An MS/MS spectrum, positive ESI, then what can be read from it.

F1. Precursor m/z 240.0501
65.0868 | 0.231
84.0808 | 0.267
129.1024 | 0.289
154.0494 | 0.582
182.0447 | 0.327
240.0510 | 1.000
Likely formula C10H9NO6 ([M+H]+, ion C10H10NO6+). (p = 0.81). Observed at 9.8 min. Energy setting: 50.
Ranked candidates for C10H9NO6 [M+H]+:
  COC(=O)c1cccc(C(=O)OCC(=O)O)n1 (in silico): 0.13
  O=C(O)COC(=O)c1cccc(C(=O)CO)n1 (in silico): 0.05
  other: 0.82

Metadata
Mass spectrometer: Thermo Orbitrap Exploris 240
Run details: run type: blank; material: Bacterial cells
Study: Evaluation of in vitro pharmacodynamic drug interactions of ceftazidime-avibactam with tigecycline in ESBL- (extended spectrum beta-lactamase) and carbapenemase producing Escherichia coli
